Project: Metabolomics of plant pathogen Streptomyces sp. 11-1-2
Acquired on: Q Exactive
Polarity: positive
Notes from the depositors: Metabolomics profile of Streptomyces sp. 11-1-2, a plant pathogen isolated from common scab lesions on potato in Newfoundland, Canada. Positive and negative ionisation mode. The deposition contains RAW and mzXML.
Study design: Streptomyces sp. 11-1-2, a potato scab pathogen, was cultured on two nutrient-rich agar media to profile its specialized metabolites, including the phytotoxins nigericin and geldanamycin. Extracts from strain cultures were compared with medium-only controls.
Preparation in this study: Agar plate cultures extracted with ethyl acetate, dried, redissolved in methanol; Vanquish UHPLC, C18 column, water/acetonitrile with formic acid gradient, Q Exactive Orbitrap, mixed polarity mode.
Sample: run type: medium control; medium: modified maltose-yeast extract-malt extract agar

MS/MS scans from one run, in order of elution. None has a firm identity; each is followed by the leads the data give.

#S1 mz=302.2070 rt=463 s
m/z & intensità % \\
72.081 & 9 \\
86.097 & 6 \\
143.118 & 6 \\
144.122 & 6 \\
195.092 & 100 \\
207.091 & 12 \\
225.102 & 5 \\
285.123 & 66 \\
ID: Likely formula C14H27N3O4 ([M+H]+, ion C14H28N3O4+). Some main peaks are unassigned, so the spectrum may be mixed.

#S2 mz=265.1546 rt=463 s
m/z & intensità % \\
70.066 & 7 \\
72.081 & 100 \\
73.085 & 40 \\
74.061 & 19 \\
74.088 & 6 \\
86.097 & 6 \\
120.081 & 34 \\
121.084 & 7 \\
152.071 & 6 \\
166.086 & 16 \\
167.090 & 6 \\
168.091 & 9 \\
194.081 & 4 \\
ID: Tentatively Valylphenylalanine, CC(C)C(N)C(=O)NC(Cc1ccccc1)C(=O)O or a related isomer (C14H20N2O3, [M+H]+). (p = 0.51).
Peaks: 194.081 = C10H12NO3+ loss of C4H9N; 166.086 = C9H12NO2+ loss of C5H9NO; 152.071 = C8H10NO2+; 120.081 = C8H10N+; 86.097 = C5H12N+; 74.061 = C3H8NO+; 72.081 = C4H10N+; 70.066 = C4H8N+

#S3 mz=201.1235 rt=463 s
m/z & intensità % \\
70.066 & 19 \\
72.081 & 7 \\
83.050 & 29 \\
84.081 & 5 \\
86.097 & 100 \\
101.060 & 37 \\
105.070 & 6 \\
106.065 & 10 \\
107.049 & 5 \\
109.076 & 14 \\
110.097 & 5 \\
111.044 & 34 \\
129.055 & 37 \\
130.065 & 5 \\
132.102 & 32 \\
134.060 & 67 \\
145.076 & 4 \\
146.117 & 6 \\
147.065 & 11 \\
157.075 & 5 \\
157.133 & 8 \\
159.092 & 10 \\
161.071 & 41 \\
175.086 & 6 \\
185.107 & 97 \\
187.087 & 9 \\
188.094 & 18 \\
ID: Tentative composition C9H17N2O3+. Class: Carboxylic acids and derivatives. (p = 0.70).
Peaks: 157.133 = C8H17N2O+ loss of CO2; 146.117 = C7H16NO2+ loss of C2HNO; 134.060 = C8H8NO+ loss of CH9NO2; 132.102 = C6H14NO2+ loss of C3H3NO; 130.065 = C9H8N+ loss of H9NO3; 129.055 = C6H9O3+ loss of C3H8N2; 111.044 = C6H7O2+ loss of C3H10N2O; 110.097 = C7H12N+ loss of C2H5NO3; 109.076 = C6H9N2+ loss of C3H8O3; 107.049 = C7H7O+ loss of C2H10N2O2; 106.065 = C7H8N+ loss of C2H9NO3; 105.070 = C8H9+ loss of CH8N2O3; 101.060 = C5H9O2+; 86.097 = C5H12N+; 84.081 = C5H10N+; 83.050 = C5H7O+; 72.081 = C4H10N+; 70.066 = C4H8N+

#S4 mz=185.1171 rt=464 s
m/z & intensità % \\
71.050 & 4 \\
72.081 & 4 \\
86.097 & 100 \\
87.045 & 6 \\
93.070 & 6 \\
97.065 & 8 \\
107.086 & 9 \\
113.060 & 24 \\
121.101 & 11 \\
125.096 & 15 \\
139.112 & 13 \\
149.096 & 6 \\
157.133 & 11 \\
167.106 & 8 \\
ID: Mass differences fit CH2O2 to 139.112, C2H4O2 to 125.096, CH2O2 + H2O to 121.101. Fragments with one fitting formula: 139.112 C9H15O+, 125.096 C8H13O+, 121.101 C9H13+, 113.060 C6H9O2+, 107.086 C8H11+, 97.065 C6H9O+, 93.070 C7H9+, 87.045 C4H7O2+. No confident formula. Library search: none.

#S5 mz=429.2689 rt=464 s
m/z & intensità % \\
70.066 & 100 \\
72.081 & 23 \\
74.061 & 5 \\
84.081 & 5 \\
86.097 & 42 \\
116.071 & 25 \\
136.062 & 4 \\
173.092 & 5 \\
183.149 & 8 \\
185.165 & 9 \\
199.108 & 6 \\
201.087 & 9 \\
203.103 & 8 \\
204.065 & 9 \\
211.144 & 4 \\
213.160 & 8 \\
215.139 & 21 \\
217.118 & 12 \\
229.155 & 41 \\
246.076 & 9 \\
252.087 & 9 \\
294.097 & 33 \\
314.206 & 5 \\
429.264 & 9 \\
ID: Fragments with one fitting formula: 116.071 C5H10NO2+, 86.097 C5H12N+. Often a marker: 86.097 (leucine or isoleucine immonium); isomers are possible. No confident formula. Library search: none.

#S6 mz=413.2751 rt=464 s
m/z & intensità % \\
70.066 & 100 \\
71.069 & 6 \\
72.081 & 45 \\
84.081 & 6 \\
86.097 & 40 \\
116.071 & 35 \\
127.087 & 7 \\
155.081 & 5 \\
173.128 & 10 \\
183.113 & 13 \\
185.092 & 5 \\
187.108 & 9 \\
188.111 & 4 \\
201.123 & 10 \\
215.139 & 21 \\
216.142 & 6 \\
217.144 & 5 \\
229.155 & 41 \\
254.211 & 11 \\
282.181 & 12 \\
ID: Fragments with one fitting formula: 173.128 C8H17N2O2+, 155.081 C7H11N2O2+, 127.087 C6H11N2O+, 116.071 C5H10NO2+, 86.097 C5H12N+, 84.081 C5H10N+. Often a marker: 86.097 (leucine or isoleucine immonium); isomers are possible. No confident formula. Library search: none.

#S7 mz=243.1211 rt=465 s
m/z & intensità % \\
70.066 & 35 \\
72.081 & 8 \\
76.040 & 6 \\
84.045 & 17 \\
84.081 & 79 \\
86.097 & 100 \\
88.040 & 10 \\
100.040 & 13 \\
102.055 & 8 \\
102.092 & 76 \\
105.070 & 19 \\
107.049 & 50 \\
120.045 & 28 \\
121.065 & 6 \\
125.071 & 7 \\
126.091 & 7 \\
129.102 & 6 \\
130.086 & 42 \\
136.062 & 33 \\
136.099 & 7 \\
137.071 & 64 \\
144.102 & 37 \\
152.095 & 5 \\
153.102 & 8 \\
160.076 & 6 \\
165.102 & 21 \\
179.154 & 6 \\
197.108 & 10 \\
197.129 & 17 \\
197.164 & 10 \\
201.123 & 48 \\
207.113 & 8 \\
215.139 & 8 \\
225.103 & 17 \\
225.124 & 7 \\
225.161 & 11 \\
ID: Fragments with one fitting formula: 165.102 C9H13N2O+, 160.076 C10H10NO+, 153.102 C8H13N2O+, 137.071 C7H9N2O+, 136.062 C5H6N5+, 126.091 C7H12NO+, 125.071 C6H9N2O+, 121.065 C8H9O+, 107.049 C7H7O+, 105.070 C8H9+, 102.092 C5H12NO+, 86.097 C5H12N+, 84.081 C5H10N+, 84.045 C4H6NO+. Often a marker: 136.062 (protonated adenine), 86.097 (leucine or isoleucine immonium), 84.081 (lysine or pipecolate immonium); isomers are possible. No confident formula. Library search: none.

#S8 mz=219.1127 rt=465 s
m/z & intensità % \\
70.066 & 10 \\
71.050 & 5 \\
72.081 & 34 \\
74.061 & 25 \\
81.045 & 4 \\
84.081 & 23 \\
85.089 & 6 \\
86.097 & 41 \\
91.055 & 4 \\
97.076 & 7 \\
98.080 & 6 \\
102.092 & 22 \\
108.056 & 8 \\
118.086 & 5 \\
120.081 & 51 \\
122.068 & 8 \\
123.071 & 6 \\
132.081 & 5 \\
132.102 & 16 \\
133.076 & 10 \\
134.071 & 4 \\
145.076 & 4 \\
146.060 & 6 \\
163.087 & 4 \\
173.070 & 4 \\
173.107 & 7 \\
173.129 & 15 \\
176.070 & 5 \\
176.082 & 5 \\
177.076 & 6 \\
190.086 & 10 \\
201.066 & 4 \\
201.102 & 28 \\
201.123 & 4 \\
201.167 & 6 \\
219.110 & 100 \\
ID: Mass differences fit H2O to 201.102, CH2O2 to 173.107. Fragments with one fitting formula: 173.107 C11H13N2+, 145.076 C9H9N2+, 133.076 C8H9N2+, 132.081 C9H10N+, 120.081 C8H10N+, 102.092 C5H12NO+, 97.076 C5H9N2+, 91.055 C7H7+, 86.097 C5H12N+, 84.081 C5H10N+, 81.045 C4H5N2+. Often a marker: 120.081 (phenylalanine immonium), 86.097 (leucine or isoleucine immonium), 84.081 (lysine or pipecolate immonium); isomers are possible. No confident formula. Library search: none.

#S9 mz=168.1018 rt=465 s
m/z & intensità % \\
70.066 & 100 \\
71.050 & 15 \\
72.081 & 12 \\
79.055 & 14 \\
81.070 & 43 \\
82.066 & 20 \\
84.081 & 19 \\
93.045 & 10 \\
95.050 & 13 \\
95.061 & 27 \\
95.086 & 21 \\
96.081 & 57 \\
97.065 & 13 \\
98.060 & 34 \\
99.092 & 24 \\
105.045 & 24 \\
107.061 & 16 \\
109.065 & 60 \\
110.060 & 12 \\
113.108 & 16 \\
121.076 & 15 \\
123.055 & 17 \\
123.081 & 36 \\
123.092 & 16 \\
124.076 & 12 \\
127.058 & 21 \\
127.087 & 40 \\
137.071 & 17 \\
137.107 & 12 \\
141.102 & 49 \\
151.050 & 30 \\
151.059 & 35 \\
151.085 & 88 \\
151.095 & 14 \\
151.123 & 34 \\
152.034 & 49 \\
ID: Likely formula C9H13NO2 ([M+H]+, ion C9H14NO2+). Some main peaks are unassigned, so the spectrum may be mixed.

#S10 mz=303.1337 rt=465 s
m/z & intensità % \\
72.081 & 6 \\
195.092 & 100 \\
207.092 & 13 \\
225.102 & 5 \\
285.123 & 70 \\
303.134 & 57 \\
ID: Tentatively Aspergillspin B, OCC(O)C(O)CC(O)c1nccc2c1[nH]c1ccccc12 (C16H18N2O4, [M+H]+). Class: Harmala alkaloids. (p = 0.61).
Peaks: 303.134 = precursor; 285.123 = C16H17N2O3+ loss of H2O; 225.102 = C14H13N2O+ loss of C2H6O3; 207.092 = C14H11N2+ loss of C2H8O4; 195.092 = C13H11N2+; 72.081 = C4H10N+
Possible structures for C16H18N2O4 [M+H]+ (probability): 61% Aspergillspin B, OCC(O)C(O)CC(O)c1nccc2c1[nH]c1ccccc12; 39% not listed

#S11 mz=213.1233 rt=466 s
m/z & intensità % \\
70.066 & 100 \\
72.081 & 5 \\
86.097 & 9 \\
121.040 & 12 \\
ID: Tentatively Pro-Pro, O=C(O)C1CCCN1C(=O)C1CCCN1 or a related isomer (C10H16N2O3, [M+H]+). Class: Carboxylic acids and derivatives. (p = 0.56).
Peaks: 86.097 = C5H12N+; 72.081 = C4H10N+; 70.066 = C4H8N+
Possible structures for C10H16N2O3 [M+H]+ (probability): 56% Pro-Pro, O=C(O)C1CCCN1C(=O)C1CCCN1; 44% not listed

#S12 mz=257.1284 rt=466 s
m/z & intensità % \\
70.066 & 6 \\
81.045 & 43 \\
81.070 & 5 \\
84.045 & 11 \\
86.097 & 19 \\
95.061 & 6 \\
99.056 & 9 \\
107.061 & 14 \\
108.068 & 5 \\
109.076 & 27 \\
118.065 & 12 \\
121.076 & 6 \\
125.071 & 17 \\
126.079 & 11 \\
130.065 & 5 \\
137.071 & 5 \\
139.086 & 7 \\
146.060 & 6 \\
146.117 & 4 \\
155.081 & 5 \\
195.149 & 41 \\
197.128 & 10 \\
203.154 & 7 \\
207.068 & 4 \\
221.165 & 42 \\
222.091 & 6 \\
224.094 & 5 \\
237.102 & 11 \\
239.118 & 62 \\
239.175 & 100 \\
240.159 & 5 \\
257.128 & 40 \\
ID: Tentative composition C15H17N2O2+. (p = 0.57).
Peaks: 257.128 = precursor; 239.118 = C15H15N2O+ loss of H2O; 222.091 = C15H12NO+ loss of H2O + NH3; 155.081 = C7H11N2O2+; 146.060 = C9H8NO+; 139.086 = C7H11N2O+; 137.071 = C7H9N2O+; 130.065 = C9H8N+; 125.071 = C6H9N2O+; 121.076 = C7H9N2+; 118.065 = C8H8N+; 109.076 = C6H9N2+; 107.061 = C6H7N2+; 99.056 = C4H7N2O+; 95.061 = C5H7N2+; 86.097 = C5H12N+; 84.045 = C4H6NO+; 81.070 = C6H9+; 81.045 = C4H5N2+; 70.066 = C4H8N+

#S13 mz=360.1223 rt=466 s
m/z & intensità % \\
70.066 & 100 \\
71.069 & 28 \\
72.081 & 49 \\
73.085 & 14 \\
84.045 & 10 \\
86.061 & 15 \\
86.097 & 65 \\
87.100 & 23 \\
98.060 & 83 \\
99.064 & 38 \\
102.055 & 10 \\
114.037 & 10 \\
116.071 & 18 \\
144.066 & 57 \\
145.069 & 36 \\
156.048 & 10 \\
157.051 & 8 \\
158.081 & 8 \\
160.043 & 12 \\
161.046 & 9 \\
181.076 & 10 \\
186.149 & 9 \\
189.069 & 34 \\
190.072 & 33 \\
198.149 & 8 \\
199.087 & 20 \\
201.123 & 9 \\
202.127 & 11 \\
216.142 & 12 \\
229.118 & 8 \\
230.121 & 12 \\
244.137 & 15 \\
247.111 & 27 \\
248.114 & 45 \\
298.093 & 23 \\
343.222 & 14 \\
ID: Tentatively Isopenicillin N, CC1(C)SC2C(NC(=O)CCCC(N)C(=O)O)C(=O)N2C1C(=O)O or a related isomer (C14H21N3O6S, [M+H]+). (p = 0.52).
Peaks: 248.114 = C10H18NO6+; 247.111 = C10H19N2O3S+; 244.137 = C12H22NO2S+; 230.121 = C11H20NO2S+; 229.118 = C10H17N2O4+; 216.142 = C11H22NOS+; 202.127 = C10H20NOS+; 201.123 = C9H17N2O3+; 199.087 = C12H11N2O+; 198.149 = C11H20NO2+; 189.069 = C7H13N2O2S+; 186.149 = C10H20NO2+; 181.076 = C12H9N2+; 160.043 = C6H10NO2S+; 158.081 = C7H12NO3+; 156.048 = C7H10NOS+; 145.069 = C7H13OS+; 144.066 = C6H10NO3+; 116.071 = C5H10NO2+; 114.037 = C5H8NS+; 102.055 = C4H8NO2+; 98.060 = C5H8NO+; 86.097 = C5H12N+; 86.061 = C4H8NO+; 84.045 = C4H6NO+; 72.081 = C4H10N+; 70.066 = C4H8N+
Possible structures for C14H21N3O6S [M+H]+ (probability): 42% Isopenicillin N, CC1(C)SC2C(NC(=O)CCCC(N)C(=O)O)C(=O)N2C1C(=O)O; 58% not listed

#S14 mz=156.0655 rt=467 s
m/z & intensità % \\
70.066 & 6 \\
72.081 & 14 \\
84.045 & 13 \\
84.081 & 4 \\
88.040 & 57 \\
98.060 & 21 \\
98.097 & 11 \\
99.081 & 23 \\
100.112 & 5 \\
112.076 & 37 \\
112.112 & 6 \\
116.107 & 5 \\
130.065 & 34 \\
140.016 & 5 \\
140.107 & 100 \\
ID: The ion is C7H10NO3+. Some main peaks are unassigned, so the spectrum may be mixed.

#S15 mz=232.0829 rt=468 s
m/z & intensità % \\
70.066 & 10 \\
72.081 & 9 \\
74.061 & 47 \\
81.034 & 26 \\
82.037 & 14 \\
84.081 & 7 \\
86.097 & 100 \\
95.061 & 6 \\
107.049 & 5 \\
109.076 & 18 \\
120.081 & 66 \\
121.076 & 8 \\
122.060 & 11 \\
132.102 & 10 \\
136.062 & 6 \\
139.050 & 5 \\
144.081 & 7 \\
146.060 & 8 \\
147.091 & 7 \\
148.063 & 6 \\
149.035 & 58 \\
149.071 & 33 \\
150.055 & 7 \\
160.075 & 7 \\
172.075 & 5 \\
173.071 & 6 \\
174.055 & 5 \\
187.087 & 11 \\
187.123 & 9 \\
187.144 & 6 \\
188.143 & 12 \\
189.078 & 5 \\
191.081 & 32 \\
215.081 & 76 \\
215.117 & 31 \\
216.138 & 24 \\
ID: Fragments with one fitting formula: 172.075 C11H10NO+, 160.075 C10H10NO+, 149.071 C8H9N2O+, 136.062 C5H6N5+, 122.060 C7H8NO+, 121.076 C7H9N2+, 109.076 C6H9N2+, 95.061 C5H7N2+, 86.097 C5H12N+, 84.081 C5H10N+, 81.034 C5H5O+. Often a marker: 86.097 (leucine or isoleucine immonium); isomers are possible. No confident formula. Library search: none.

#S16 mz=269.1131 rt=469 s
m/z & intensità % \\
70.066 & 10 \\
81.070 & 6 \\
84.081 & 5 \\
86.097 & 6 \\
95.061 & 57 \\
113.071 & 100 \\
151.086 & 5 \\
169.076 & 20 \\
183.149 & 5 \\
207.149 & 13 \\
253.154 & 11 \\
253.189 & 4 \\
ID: Tentative composition C12H17N2O5+. (p = 0.83).
Peaks: 169.076 = C11H9N2+; 151.086 = C8H11N2O+; 113.071 = C5H9N2O+; 95.061 = C5H7N2+; 86.097 = C5H12N+; 84.081 = C5H10N+; 81.070 = C6H9+; 70.066 = C4H8N+
